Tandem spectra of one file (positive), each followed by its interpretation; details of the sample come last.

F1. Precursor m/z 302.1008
peakList = [(70.0655, 12, "C4H8N+"), (72.0811, 11, "C4H10N+"), (84.0809, 26, "C5H10N+"), (86.0966, 13, "C5H12N+"), (100.0757, 11, "C5H10NO+"), (110.0715, 22), (114.0916, 53, "C6H12NO+"), (116.0708, 18, "C5H10NO2+"), (130.0865, 6, "C6H12NO2+"), (158.0815, 7, "C7H12NO3+"), (159.0767, 8), (172.0972, 7, "C8H14NO3+"), (198.0876, 7), (243.1705, 100), (244.1741, 13), (267.2068, 5), (285.1813, 9), (302.1026, 6, "C11H21KNO6+ precursor")]
Call: Likely formula C11H21NO6 ([M+K]+, ion C11H21KNO6+). Another ion of the same compound would help confirm this. Observed at 0.4 min.

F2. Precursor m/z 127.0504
peakList = [(81.0701, 3), (82.0289, 2, "C4H4NO+ loss of CH3NO"), (82.0653, 5), (84.0446, 8, "C4H6NO+ loss of HNCO"), (84.9599, 17), (86.9929, 2), (100.0245, 4), (100.0394, 13, "C4H6NO2+ loss of HCN"), (100.0757, 2), (102.9704, 2), (105.0034, 3), (108.0446, 5), (109.0286, 2), (109.0399, 6, "C5H5N2O+ loss of H2O"), (110.0239, 24, "C5H4NO2+ loss of NH3"), (111.0272, 2), (112.0157, 8), (127.0505, 100, "C5H7N2O2+ precursor")]
Call: [M+H]+ of C5H6N2O2, probably Thymine, Cc1cnc(O)nc1O. Observed at 0.5 min.
Possible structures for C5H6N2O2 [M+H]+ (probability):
Thymine, Cc1cnc(O)nc1O, p=0.84
something else, p=0.16

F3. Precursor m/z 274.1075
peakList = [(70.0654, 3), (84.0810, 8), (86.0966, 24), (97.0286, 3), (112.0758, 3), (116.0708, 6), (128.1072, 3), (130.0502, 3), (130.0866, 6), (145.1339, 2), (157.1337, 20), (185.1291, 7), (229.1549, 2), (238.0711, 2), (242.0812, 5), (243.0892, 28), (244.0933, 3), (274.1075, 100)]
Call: Precursor loses CH4O to 242.0812. By mass alone: 157.1337 C8H17N2O+, 145.1339 C7H17N2O+, 130.0502 C5H8NO3+, 116.0708 C5H10NO2+, 112.0758 C6H10NO+, 97.0286 C5H5O2+, 86.0966 C5H12N+, 84.0810 C5H10N+, 70.0654 C4H8N+. Often a marker: 86.0966 (leucine or isoleucine immonium), 84.0810 (lysine or pipecolate immonium); isomers are possible. Observed at 0.6 min.

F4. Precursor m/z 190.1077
peakList = [(58.0656, 11, "C3H8N+"), (60.0813, 9, "C3H10N+"), (72.0811, 8, "C4H10N+"), (84.0446, 9, "C4H6NO+"), (84.0809, 11, "C5H10N+"), (86.0602, 8, "C4H8NO+"), (86.0966, 31, "C5H12N+"), (88.0394, 19, "C3H6NO2+"), (98.0965, 9, "C6H12N+ loss of C2H4O4"), (126.1280, 19), (130.0502, 21, "C5H8NO3+ loss of C3H8O"), (131.0706, 10, "C6H11O3+ loss of C2H5NO"), (143.1262, 12), (144.1022, 100, "C7H14NO2+ loss of CH2O2"), (144.1386, 97), (145.1055, 8), (145.1418, 8), (190.1077, 15, "C8H16NO4+ precursor")]
Call: The ion is C8H16NO4+. Likely class: Carboxylic acids and derivatives. This scan alone may not settle the call. Observed at 0.4 min.

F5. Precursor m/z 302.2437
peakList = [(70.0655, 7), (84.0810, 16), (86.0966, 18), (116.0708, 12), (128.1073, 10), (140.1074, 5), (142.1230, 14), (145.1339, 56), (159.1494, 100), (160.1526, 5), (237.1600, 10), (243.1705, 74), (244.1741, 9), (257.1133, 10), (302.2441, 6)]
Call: Precursor loses C3H9N to 243.1705. By mass alone: 159.1494 C8H19N2O+, 145.1339 C7H17N2O+, 142.1230 C8H16NO+, 128.1073 C7H14NO+, 116.0708 C5H10NO2+, 86.0966 C5H12N+, 84.0810 C5H10N+, 70.0655 C4H8N+. Often a marker: 86.0966 (leucine or isoleucine immonium), 84.0810 (lysine or pipecolate immonium); isomers are possible. Tentative formulas, best first: C15H32N3O3+ (76% of fragment height). Observed at 0.3 min.

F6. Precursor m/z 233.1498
peakList = [(56.0500, 9, "C3H6N+"), (74.0603, 100, "C3H8NO+"), (86.0966, 24, "C5H12N+"), (101.0711, 6, "C4H9N2O+"), (132.1022, 34, "C6H14NO2+"), (187.1445, 26, "C9H19N2O2+ loss of CH2O2"), (215.1392, 6, "C10H19N2O3+ loss of H2O"), (233.1497, 17, "C10H21N2O4+ precursor")]
Call: Likely formula C10H20N2O4 ([M+H]+, ion C10H21N2O4+). Observed at 0.6 min.
Possible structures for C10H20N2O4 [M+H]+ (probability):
Threonylleucine, CC(C)CC(NC(=O)C(N)C(C)O)C(=O)O, p=0.30
Thr-Ile, CCC(C)C(NC(=O)C(N)C(C)O)C(=O)O, p=0.10
something else, p=0.60

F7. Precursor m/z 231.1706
peakList = [(70.0655, 29, "C4H8N+"), (72.0811, 20, "C4H10N+"), (84.0810, 14, "C5H10N+"), (86.0602, 14, "C4H8NO+"), (86.0966, 55, "C5H12N+"), (98.0965, 43, "C6H12N+"), (100.0758, 49, "C5H10NO+"), (114.0664, 54), (116.0709, 20, "C5H10NO2+"), (142.1230, 28, "C8H16NO+ loss of C3H7NO2"), (158.1177, 17, "C8H16NO2+ loss of C3H7NO"), (171.1494, 69, "C9H19N2O+ loss of C2H4O2"), (173.0812, 15), (186.0765, 18), (196.0609, 14), (200.0493, 19), (214.1077, 42), (231.1705, 100, "C11H23N2O3+ precursor")]
Call: Likely formula C11H22N2O3 ([M+H]+, ion C11H23N2O3+). Observed at 0.5 min.

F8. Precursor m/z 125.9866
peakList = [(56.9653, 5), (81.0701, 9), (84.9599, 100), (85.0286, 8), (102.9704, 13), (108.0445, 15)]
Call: Probably not a sample metabolite as such: calcium adduct ion, CaC3H4NO2+. Observed at 0.7 min.

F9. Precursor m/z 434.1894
peakList = [(70.0655, 11, "C4H8N+"), (72.0811, 29, "C4H10N+"), (112.0395, 7, "C5H6NO2+"), (112.1122, 6, "C7H14N+"), (127.0869, 24, "C6H11N2O+"), (137.0462, 6), (151.0868, 6, "C8H11N2O+"), (159.0588, 5, "C6H11N2OS+"), (169.0974, 60, "C8H13N2O2+"), (183.1132, 6, "C9H15N2O2+"), (201.0697, 35), (240.1708, 6, "C12H22N3O2+"), (257.1974, 6, "C12H25N4O2+"), (272.1429, 6, "C12H22N3O2S+"), (306.1306, 7, "C12H24N3O2S2+"), (323.1571, 15, "C12H27N4O2S2+"), (416.1787, 7, "C17H30N5O3S2+ loss of H2O"), (434.1894, 100, "C17H32N5O4S2+ precursor")]
Call: Likely formula C17H31N5O4S2 ([M+H]+, ion C17H32N5O4S2+). Likely class: Carboxylic acids and derivatives. Observed at 0.4 min.

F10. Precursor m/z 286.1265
peakList = [(70.0655, 42, "C4H8N+"), (84.0809, 12, "C5H10N+"), (86.0966, 7, "C5H12N+"), (89.0420, 9), (100.0759, 9, "C5H10NO+"), (112.0871, 10), (113.0210, 13, "C3H6NaO3+"), (114.0550, 7, "C5H8NO2+"), (116.0708, 11, "C5H10NO2+"), (154.0840, 14, "C6H13NNaO2+"), (171.0504, 13), (171.1493, 8), (185.0924, 38), (196.0949, 41, "C8H15NNaO3+ loss of C3H6O3"), (211.1080, 13), (268.1161, 8, "C11H19NNaO5+ loss of H2O"), (269.1128, 16), (286.1263, 100, "C11H21NNaO6+ precursor")]
Call: Likely formula C11H21NO6 ([M+Na]+, ion C11H21NNaO6+). Observed at 0.4 min.

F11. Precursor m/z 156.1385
peakList = [(69.0703, 40, "C5H9+ loss of C4H9NO"), (71.0495, 21, "C4H7O+ loss of C5H11N"), (72.0811, 22, "C4H10N+ loss of C5H8O"), (79.0545, 16, "C6H7+ loss of C3H11NO"), (85.0762, 19), (86.0966, 35, "C5H12N+ loss of C4H6O"), (93.0699, 23, "C7H9+ loss of C2H9NO"), (96.0444, 19), (97.0649, 100, "C6H9O+ loss of C3H9N"), (98.0602, 15, "C5H8NO+ loss of C4H10"), (106.9922, 17), (110.0715, 28), (111.0806, 50, "C7H11O+ loss of C2H7N"), (114.0552, 25), (115.0756, 32), (125.0027, 17), (139.0757, 37), (156.1384, 28, "C9H18NO+ precursor")]
Call: Likely formula C9H17NO ([M+H]+, ion C9H18NO+). Observed at 0.5 min.

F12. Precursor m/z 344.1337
peakList = [(70.0655, 16, "C4H8N+"), (84.0810, 36, "C5H10N+"), (86.0966, 15, "C5H12N+"), (97.0286, 15, "C5H5O2+"), (123.0443, 13, "C7H7O2+"), (127.0393, 15, "C6H7O3+"), (136.0761, 30, "C8H10NO+"), (148.0760, 37, "C9H10NO+"), (158.0814, 16, "C7H12NO3+"), (165.0549, 38, "C9H9O3+"), (182.0816, 28, "C9H12NO3+"), (194.0818, 25, "C10H12NO3+"), (216.1022, 18, "C13H14NO2+"), (260.0920, 15, "C14H14NO4+ loss of CH8O4"), (280.1182, 46, "C14H18NO5+ loss of CH2O2 + H2O"), (308.1131, 67, "C15H18NO6+ loss of 2 H2O"), (326.1236, 100, "C15H20NO7+ loss of H2O"), (327.1276, 16)]
Call: Likely N-Fructosyl tyrosine, O=C(O)C(Cc1ccc(O)cc1)NCC1(O)OC(CO)C(O)C1O or a close isomer (C15H21NO8, [M+H]+). Observed at 0.4 min.
Possible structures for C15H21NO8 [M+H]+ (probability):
N-Fructosyl tyrosine, O=C(O)C(Cc1ccc(O)cc1)NCC1(O)OC(CO)C(O)C1O, p=0.27
N-(1-deoxy-fructopyranos-1-yl)-tyrosine betaine, O=C(O)C(Cc1ccc(O)cc1)NCC1(O)OCC(O)C(O)C1O, p=0.15
O=C(O)C(Cc1ccc(O)cc1)NCC(=O)C(O)C(O)C(O)CO, p=0.03
something else, p=0.55

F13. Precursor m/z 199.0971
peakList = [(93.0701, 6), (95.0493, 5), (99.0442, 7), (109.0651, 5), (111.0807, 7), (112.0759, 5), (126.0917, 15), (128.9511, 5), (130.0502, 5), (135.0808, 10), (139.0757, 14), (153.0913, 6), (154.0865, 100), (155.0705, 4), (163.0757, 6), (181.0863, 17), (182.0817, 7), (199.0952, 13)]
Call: The ion is C10H15O4+. Much of the strong signal is not assigned to this ion. Observed at 0.7 min.

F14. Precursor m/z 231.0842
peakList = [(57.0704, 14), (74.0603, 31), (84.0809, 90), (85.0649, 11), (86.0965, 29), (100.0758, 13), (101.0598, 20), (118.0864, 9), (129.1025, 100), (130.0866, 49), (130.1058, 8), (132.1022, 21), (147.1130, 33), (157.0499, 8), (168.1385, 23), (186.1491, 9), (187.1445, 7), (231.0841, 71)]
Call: By mass alone: 157.0499 C7H9O4+, 101.0598 C5H9O2+, 100.0758 C5H10NO+, 85.0649 C5H9O+, 84.0809 C5H10N+, 74.0603 C3H8NO+, 57.0704 C4H9+. Often a marker: 84.0809 (lysine or pipecolate immonium); isomers are possible. Observed at 0.6 min.

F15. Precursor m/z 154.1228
peakList = [(67.0546, 1, "C5H7+ loss of C4H9NO"), (71.0495, 1, "C4H7O+ loss of C5H9N"), (85.0649, 1, "C5H9O+ loss of C4H7N"), (93.0700, 2, "C7H9+ loss of C2H7NO"), (95.0492, 3, "C6H7O+ loss of C3H9N"), (95.0605, 1), (95.0856, 5, "C7H11+ loss of C2H5NO"), (97.0649, 6, "C6H9O+ loss of C3H7N"), (99.0442, 4), (109.0650, 2, "C7H9O+ loss of C2H7N"), (109.1014, 2, "C8H13+ loss of CH3NO"), (110.0603, 2, "C6H8NO+ loss of C3H8"), (110.0714, 2), (113.9639, 2), (126.0552, 2), (136.0762, 1), (137.0965, 2, "C9H13O+ loss of NH3"), (154.1228, 100, "C9H16NO+ precursor")]
Call: Likely formula C9H15NO ([M+H]+, ion C9H16NO+). Observed at 0.6 min.

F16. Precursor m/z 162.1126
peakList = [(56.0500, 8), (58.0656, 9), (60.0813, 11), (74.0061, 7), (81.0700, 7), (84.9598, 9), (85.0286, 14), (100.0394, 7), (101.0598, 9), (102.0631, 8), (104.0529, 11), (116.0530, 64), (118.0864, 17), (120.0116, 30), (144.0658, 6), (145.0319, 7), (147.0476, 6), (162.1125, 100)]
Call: Best ion formula, uncertain: C7H16NO3+. Observed at 0.5 min.

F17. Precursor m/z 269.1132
peakList = [(70.0655, 14, "C4H8N+"), (84.0810, 23, "C5H10N+"), (86.0965, 10, "C5H12N+"), (108.0445, 10, "C6H6NO+"), (121.0651, 20, "C8H9O+"), (126.0552, 25, "C6H8NO2+"), (126.0917, 12, "C7H12NO+"), (127.0393, 100, "C6H7O3+"), (130.0866, 9, "C6H12NO2+"), (137.0462, 41), (153.0408, 10), (155.0817, 9, "C7H11N2O2+"), (163.0867, 10, "C9H11N2O+"), (191.0820, 16, "C10H11N2O2+ loss of C2H6O3"), (209.0927, 20, "C10H13N2O3+ loss of C2H4O2"), (251.1031, 12, "C12H15N2O4+ loss of H2O"), (252.1232, 30), (269.1131, 56, "C12H17N2O5+ precursor")]
Call: Best ion formula, uncertain: C12H17N2O5+. Observed at 0.5 min.

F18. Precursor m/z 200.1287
peakList = [(70.0655, 19, "C4H8N+"), (84.0445, 15, "C4H6NO+"), (84.0809, 45, "C5H10N+"), (86.0966, 54, "C5H12N+"), (98.0965, 23, "C6H12N+"), (114.0552, 15, "C5H8NO2+ loss of C5H10O"), (114.0663, 16), (126.0553, 20, "C6H8NO2+ loss of C4H10O"), (128.0708, 22, "C6H10NO2+ loss of C4H8O"), (128.1072, 23, "C7H14NO+ loss of C3H4O2"), (142.1229, 19, "C8H16NO+ loss of C2H2O2"), (154.0864, 18, "C8H12NO2+ loss of C2H6O"), (156.0657, 36, "C7H10NO3+ loss of C3H8"), (181.1338, 93), (182.1182, 15, "C10H16NO2+ loss of H2O"), (182.1371, 21), (184.0609, 16), (200.1286, 100, "C10H18NO3+ precursor")]
Call: The ion is C10H18NO3+. Observed at 0.4 min.

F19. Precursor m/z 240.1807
peakList = [(69.0703, 4, "C5H9+"), (72.0447, 8), (84.0809, 100), (86.0966, 34), (89.0598, 8, "C4H9O2+"), (112.0370, 10), (114.0551, 4), (126.0916, 52), (128.1073, 33), (153.0524, 10), (181.0498, 9), (182.1180, 31), (195.1231, 13, "C8H19O5+ loss of C2H7N"), (199.1448, 7), (224.0895, 11), (225.1598, 10)]
Call: The ion is C10H26NO5+. Likely class: Organooxygen compounds. This scan alone may not settle the call. Observed at 0.6 min.

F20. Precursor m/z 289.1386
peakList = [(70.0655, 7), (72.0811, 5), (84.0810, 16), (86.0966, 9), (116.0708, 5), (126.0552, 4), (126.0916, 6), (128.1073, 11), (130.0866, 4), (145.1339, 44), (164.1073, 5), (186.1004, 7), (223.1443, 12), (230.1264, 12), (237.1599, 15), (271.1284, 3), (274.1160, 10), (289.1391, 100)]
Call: By mass alone: 164.1073 C10H14NO+, 145.1339 C7H17N2O+, 130.0866 C6H12NO2+, 128.1073 C7H14NO+, 126.0916 C7H12NO+, 126.0552 C6H8NO2+, 116.0708 C5H10NO2+, 86.0966 C5H12N+, 84.0810 C5H10N+, 72.0811 C4H10N+, 70.0655 C4H8N+. Often a marker: 86.0966 (leucine or isoleucine immonium), 84.0810 (lysine or pipecolate immonium), 70.0655 (proline immonium); isomers are possible. Observed at 0.3 min.

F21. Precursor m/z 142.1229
peakList = [(57.0340, 12, "C3H5O+ loss of C5H11N"), (58.0656, 28, "C3H8N+ loss of C5H8O"), (69.0702, 35, "C5H9+ loss of C3H7NO"), (72.0811, 100, "C4H10N+ loss of C4H6O"), (72.9374, 7), (73.0844, 5), (74.0603, 18, "C3H8NO+ loss of C5H8"), (84.0810, 9, "C5H10N+ loss of C3H6O"), (84.9598, 13), (86.0602, 26, "C4H8NO+ loss of C4H8"), (86.0966, 90, "C5H12N+ loss of C3H4O"), (87.0999, 5), (95.0605, 12), (98.0966, 36, "C6H12N+ loss of C2H4O"), (100.0758, 5, "C5H10NO+ loss of C3H6"), (113.9639, 21), (114.1028, 36), (142.1229, 66, "C8H16NO+ precursor")]
Call: Likely formula C8H15NO ([M+H]+, ion C8H16NO+). Observed at 0.3 min.

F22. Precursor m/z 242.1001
peakList = [(69.0702, 3, "C5H9+"), (70.0655, 3, "C4H8N+"), (84.0445, 24, "C4H6NO+"), (84.0809, 13, "C5H10N+"), (86.0965, 33, "C5H12N+"), (112.0370, 10, "C3H7NNaO2+"), (126.0916, 5, "C7H12NO+"), (128.1072, 8, "C7H14NO+"), (129.0661, 11), (132.1022, 14, "C6H14NO2+"), (141.1025, 3), (153.0524, 9, "C6H10NaO3+ loss of C3H7NO2"), (182.1180, 3), (197.1289, 30), (197.1652, 3), (224.0898, 10, "C9H15NNaO4+ loss of H2O"), (225.1599, 13), (242.1001, 100, "C9H17NNaO5+ precursor")]
Call: [M+Na]+ of C9H17NO5; best candidate, uncertain: pantothenic acid, CC(C)(CO)C(O)C(=O)NCCC(=O)O. Observed at 0.6 min.
Possible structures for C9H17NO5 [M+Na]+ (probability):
pantothenic acid, CC(C)(CO)C(O)C(=O)NCCC(=O)O, p=0.59
something else, p=0.41

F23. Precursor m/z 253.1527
peakList = [(70.0655, 13, "C4H8N+"), (84.0810, 37, "C5H10N+"), (87.0442, 43, "C4H7O2+"), (107.0493, 12, "C7H7O+"), (123.0442, 29, "C7H7O2+"), (131.0706, 10, "C6H11O3+"), (137.0464, 13), (140.0687, 21, "C5H11NNaO2+"), (146.0605, 11), (148.1123, 10, "C10H14N+"), (153.0662, 9), (154.0844, 15, "C6H13NNaO2+ loss of C5H9NO"), (161.0601, 24), (162.0915, 13, "C10H12NO+ loss of CH10NNaO2"), (179.0704, 13), (207.0651, 24), (208.0974, 14), (253.1526, 100, "C11H22N2NaO3+ precursor")]
Call: Likely formula C11H22N2O3 ([M+Na]+, ion C11H22N2NaO3+). Likely class: Carboxylic acids and derivatives. This scan alone may not settle the call. Observed at 0.7 min.

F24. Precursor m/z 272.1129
peakList = [(70.0655, 4, "C4H8N+"), (84.0810, 3, "C5H10N+"), (97.0286, 4, "C5H5O2+"), (110.0603, 38, "C6H8NO+"), (111.0636, 2), (116.0708, 2, "C5H10NO2+"), (130.0502, 6, "C5H8NO3+"), (141.0663, 19), (175.1193, 2), (182.0816, 8, "C9H12NO3+ loss of C3H6O3"), (183.1133, 2), (213.1239, 3), (214.1317, 3), (238.0712, 3, "C11H12NO5+ loss of CH6O"), (256.0819, 2, "C11H14NO6+ loss of CH4"), (258.1213, 2), (272.1131, 100, "C12H18NO6+ precursor")]
Call: Best ion formula, uncertain: C12H18NO6+. Another ion of the same compound would help confirm this. Observed at 0.3 min.

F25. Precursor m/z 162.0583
peakList = [(73.0110, 5, "C3H5S+ loss of C3H7NO2"), (74.0062, 11, "C2H4NS+ loss of C4H8O2"), (86.0966, 6, "C5H12N+ loss of CO2S"), (87.0999, 5), (116.0531, 100, "C5H10NS+ loss of CH2O2"), (117.0564, 6), (120.0117, 46, "C3H6NO2S+ loss of C3H6"), (145.0321, 10, "C6H9O2S+ loss of NH3"), (162.0585, 71, "C6H12NO2S+ precursor")]
Call: [M+H]+ of C6H11NO2S; best candidate, uncertain: S-allyl-L-cysteine, C=CCSCC(N)C(=O)O. Observed at 0.3 min.
Possible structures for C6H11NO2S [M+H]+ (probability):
S-allyl-L-cysteine, C=CCSCC(N)C(=O)O, p=0.57
6-methylthiomorpholine-3-carboxylic acid, CC1CNC(C(=O)O)CS1, p=0.05
5-methylthiomorpholine-3-carboxylic acid, CC1CSCC(C(=O)O)N1, p=0.03
something else, p=0.35

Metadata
Species: Homo sapiens
MS platform: Q Exactive
Study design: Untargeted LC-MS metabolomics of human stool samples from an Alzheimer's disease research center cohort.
Material: stool
Study: U19 Stanford ADRC Samples
Accession: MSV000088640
